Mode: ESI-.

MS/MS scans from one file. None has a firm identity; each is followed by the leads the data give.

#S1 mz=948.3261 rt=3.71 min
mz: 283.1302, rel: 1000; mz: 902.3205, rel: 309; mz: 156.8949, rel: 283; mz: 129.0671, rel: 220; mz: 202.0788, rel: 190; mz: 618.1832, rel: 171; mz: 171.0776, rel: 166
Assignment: Mass differences fit CH2O2 to 902.3205. Small ions: 171.0776 C7H11N2O3-, 129.0671 C5H9N2O2-. No confident formula. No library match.

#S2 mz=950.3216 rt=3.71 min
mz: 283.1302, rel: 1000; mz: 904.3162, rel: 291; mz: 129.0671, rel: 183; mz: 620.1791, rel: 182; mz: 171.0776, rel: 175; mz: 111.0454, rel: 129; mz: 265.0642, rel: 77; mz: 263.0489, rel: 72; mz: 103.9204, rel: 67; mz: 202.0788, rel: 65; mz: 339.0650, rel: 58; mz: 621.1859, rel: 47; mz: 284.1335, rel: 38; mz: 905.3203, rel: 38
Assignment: Mass differences fit CH2O2 to 904.3162. Small ions: 171.0776 C7H11N2O3-, 129.0671 C5H9N2O2-, 111.0454 C6H7O2-. No confident formula. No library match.

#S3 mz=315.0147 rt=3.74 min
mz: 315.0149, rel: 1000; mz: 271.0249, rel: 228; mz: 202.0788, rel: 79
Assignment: Ion C15H7O8-, likely [M-H]- of C15H8O8; structure open. Confidence 0.99.

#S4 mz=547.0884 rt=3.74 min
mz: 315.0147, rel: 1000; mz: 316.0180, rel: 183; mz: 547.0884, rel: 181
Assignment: The ion is C28H19O12-. A better scan would help confirm this. Confidence 0.95.

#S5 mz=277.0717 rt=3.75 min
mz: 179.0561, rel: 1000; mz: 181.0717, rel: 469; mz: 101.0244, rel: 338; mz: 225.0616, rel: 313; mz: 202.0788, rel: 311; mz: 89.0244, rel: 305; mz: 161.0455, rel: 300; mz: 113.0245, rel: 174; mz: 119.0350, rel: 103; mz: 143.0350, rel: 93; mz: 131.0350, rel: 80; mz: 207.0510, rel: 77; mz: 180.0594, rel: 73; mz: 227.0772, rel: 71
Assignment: The ion is C14H13O6-. Another ion of the same compound would help confirm this.

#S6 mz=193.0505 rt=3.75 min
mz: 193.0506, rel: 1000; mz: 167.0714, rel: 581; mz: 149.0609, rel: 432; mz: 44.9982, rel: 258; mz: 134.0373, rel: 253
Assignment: Ion C10H9O4-, likely [M-H]- of C10H10O4; structure open. Confidence 0.99.
Peaks: 44.9982 CHO2- | 134.0373 C8H6O2-• | 149.0609 C9H9O2- | 193.0506 C10H9O4- (precursor)

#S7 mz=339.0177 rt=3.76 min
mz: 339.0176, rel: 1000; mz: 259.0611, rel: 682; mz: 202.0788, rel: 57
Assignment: Tentative composition C14H11O8S-. Confidence 0.83.
Peaks: 259.0611 C14H11O5- | 339.0176 C14H11O8S- (precursor)

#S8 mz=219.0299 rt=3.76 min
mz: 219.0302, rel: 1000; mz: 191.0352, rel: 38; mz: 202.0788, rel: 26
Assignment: Ion C11H7O5-, likely [M-H]- of C11H8O5; structure open. A better scan would help confirm this. Confidence 0.93.
Peaks: 191.0352 C10H7O4- | 219.0302 C11H7O5- (precursor)

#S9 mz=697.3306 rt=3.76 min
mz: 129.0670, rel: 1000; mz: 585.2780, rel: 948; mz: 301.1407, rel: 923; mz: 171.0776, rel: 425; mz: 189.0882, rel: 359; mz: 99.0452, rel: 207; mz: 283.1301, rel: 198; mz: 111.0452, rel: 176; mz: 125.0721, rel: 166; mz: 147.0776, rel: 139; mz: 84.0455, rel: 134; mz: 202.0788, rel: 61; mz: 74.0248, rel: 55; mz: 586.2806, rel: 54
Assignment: Small ions: 171.0776 C7H11N2O3-, 147.0776 C5H11N2O3-, 129.0670 C5H9N2O2-, 125.0721 C6H9N2O-, 111.0452 C6H7O2-, 99.0452 C5H7O2-, 84.0455 C4H6NO-, 74.0248 C2H4NO2-. Candidate ion formulas, none certain: C32H49N4O13- (score 0.09, explains 97%). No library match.

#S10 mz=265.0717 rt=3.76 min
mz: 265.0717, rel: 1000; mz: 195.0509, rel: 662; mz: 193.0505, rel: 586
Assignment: The ion is C13H13O6-. Another ion of the same compound would help confirm this.

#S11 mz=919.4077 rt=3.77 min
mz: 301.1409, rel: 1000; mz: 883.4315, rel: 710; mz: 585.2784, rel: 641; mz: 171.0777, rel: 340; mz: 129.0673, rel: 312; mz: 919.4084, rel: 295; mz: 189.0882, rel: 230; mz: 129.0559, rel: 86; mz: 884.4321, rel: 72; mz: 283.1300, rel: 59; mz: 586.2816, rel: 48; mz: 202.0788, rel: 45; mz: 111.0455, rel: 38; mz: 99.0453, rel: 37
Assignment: Mass differences fit HCl to 883.4315. Small ions: 171.0777 C7H11N2O3-, 129.0673 C5H9N2O2-, 129.0559 C6H9O3-. No confident formula. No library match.

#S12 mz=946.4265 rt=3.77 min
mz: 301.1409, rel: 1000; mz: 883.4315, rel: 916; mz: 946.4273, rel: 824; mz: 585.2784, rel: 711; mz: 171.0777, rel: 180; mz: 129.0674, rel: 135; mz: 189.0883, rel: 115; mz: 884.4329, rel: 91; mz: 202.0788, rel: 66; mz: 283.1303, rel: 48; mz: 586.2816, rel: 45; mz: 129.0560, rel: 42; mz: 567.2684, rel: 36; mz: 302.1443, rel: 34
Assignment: Small ions: 171.0777 C7H11N2O3-, 129.0674 C5H9N2O2-. No confident formula. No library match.

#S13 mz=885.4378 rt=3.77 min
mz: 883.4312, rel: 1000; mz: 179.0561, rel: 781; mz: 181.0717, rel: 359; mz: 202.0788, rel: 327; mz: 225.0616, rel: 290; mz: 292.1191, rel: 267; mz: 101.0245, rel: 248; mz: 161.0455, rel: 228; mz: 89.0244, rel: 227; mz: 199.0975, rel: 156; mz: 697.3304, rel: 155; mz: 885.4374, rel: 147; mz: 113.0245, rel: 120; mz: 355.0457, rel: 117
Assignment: Small ions: 161.0455 C6H9O5-, 113.0245 C5H5O3-, 101.0245 C4H5O3-, 89.0244 C3H5O3-. Commonly read as 161.0455 (hexose fragment), 89.0244 (lactate), though other structures fit. No confident formula. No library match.

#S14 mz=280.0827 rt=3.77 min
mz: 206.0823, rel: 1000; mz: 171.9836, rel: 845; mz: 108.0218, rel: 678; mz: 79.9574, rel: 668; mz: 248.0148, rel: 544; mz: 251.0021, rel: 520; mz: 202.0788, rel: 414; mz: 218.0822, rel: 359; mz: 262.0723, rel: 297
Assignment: Tentative composition C13H14NO6-.

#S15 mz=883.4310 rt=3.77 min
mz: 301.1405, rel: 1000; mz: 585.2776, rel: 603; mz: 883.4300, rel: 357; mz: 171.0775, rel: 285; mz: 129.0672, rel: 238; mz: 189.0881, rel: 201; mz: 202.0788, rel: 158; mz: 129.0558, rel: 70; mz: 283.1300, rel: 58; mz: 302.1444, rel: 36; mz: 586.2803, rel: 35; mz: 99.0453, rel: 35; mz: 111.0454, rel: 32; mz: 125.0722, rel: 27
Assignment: Small ions: 171.0775 C7H11N2O3-, 129.0672 C5H9N2O2-, 129.0558 C6H9O3-. No confident formula. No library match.

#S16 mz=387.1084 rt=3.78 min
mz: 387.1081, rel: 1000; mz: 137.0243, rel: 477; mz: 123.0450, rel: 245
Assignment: Ion C20H19O8-, likely [M-H]- of C20H20O8; structure open. A better scan would help confirm this. Confidence 0.83.
Peaks: 123.0450 C7H7O2- | 137.0243 C7H5O3- | 387.1081 C20H19O8- (precursor)

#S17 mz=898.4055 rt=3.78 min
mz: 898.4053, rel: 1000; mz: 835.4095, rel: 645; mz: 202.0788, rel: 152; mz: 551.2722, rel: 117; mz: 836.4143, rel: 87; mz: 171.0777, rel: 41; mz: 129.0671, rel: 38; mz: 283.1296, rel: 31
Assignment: Small ions: 171.0777 C7H11N2O3-, 129.0671 C5H9N2O2-. No confident formula. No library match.

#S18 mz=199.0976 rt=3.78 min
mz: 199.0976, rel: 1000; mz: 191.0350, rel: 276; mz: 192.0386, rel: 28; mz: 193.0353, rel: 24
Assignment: The ion is C10H15O4-.

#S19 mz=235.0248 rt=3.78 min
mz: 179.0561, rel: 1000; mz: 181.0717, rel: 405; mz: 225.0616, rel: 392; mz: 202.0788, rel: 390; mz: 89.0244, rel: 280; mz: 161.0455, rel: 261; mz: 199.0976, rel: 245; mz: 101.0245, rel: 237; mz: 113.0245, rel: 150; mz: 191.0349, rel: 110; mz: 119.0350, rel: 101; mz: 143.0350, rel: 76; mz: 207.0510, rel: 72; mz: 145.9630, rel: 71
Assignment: The ion is C11H7O6-. A better scan would help confirm this. Some main peaks are unassigned, so the spectrum may be mixed.

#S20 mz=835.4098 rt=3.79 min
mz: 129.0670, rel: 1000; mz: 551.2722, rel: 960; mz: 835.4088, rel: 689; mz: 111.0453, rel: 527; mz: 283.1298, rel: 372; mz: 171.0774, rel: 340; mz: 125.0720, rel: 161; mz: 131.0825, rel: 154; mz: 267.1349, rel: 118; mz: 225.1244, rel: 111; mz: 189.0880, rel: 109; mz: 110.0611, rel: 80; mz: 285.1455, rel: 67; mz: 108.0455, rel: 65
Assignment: Small ions: 171.0774 C7H11N2O3-, 131.0825 C5H11N2O2-, 129.0670 C5H9N2O2-, 125.0720 C6H9N2O-, 111.0453 C6H7O2-, 110.0611 C6H8NO-, 108.0455 C6H6NO-. No confident formula. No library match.

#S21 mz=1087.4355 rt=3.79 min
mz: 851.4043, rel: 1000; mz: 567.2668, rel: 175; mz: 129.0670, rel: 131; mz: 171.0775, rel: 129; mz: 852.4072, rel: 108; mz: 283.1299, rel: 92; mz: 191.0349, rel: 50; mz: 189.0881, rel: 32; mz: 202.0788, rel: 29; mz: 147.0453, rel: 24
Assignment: Small ions: 171.0775 C7H11N2O3-, 129.0670 C5H9N2O2-. No confident formula. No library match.

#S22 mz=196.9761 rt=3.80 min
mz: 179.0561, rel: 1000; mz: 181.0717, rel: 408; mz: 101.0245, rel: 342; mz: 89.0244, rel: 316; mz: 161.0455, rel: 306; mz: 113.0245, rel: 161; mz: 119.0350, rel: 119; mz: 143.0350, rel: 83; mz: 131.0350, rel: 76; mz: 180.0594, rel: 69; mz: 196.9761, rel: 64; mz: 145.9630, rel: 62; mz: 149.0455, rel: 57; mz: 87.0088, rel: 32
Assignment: The ion is C4H5O7S-. A better scan would help confirm this. Some main peaks are unassigned, so the spectrum may be mixed.

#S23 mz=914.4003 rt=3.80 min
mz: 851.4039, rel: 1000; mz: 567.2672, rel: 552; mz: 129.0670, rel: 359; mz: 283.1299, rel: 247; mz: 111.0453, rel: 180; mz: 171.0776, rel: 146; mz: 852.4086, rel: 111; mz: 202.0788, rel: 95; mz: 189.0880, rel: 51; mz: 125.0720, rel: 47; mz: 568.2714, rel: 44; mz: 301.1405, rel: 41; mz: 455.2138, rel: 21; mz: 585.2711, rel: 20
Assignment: Small ions: 171.0776 C7H11N2O3-, 129.0670 C5H9N2O2-, 111.0453 C6H7O2-. No confident formula. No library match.

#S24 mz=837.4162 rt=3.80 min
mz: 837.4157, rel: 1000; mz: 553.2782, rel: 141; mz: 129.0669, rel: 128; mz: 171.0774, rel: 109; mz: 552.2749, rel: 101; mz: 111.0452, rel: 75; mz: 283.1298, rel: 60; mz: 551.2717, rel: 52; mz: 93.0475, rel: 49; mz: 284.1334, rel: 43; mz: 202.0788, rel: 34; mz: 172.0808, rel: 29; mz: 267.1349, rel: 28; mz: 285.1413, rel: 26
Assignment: Small ions: 171.0774 C7H11N2O3-, 129.0669 C5H9N2O2-, 111.0452 C6H7O2-. No confident formula. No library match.

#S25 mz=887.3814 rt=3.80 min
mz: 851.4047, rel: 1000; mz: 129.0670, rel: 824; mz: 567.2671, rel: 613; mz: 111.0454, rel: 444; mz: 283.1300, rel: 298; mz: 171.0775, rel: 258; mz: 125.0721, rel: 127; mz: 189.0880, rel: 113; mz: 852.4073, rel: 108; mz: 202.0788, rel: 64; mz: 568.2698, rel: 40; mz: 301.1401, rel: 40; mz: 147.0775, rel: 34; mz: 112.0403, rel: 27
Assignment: Mass differences fit HCl to 851.4047. Small ions: 171.0775 C7H11N2O3-, 129.0670 C5H9N2O2-, 125.0721 C6H9N2O-, 111.0454 C6H7O2-. No confident formula. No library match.

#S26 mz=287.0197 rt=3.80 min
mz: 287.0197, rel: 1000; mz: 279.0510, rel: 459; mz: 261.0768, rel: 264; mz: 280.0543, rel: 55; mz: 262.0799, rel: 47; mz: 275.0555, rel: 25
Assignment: The ion is C14H7O7-. A better scan would help confirm this.

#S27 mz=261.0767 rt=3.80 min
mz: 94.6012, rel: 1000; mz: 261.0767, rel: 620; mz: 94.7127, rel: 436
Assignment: The ion is C14H13O5-. A better scan would help confirm this. Some main peaks are unassigned, so the spectrum may be mixed.

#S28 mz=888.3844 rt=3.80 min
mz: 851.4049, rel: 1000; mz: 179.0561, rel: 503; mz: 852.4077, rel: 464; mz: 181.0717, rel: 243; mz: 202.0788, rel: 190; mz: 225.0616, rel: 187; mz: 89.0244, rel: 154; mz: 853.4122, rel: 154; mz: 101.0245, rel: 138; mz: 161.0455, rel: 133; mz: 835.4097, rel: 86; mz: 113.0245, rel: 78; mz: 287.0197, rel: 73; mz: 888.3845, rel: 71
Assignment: Small ions: 161.0455 C6H9O5-, 113.0245 C5H5O3-, 101.0245 C4H5O3-, 89.0244 C3H5O3-. Commonly read as 89.0244 (lactate), though other structures fit. No confident formula. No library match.

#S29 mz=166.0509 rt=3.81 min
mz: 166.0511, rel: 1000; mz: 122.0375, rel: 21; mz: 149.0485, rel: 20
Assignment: Ion C8H8NO3-, likely [M-H]- of C8H9NO3; structure open. A better scan would help confirm this. Confidence 0.88.
Peaks: 122.0375 C7H6O2-• | 149.0485 C8H7NO2-• | 166.0511 C8H8NO3- (precursor)
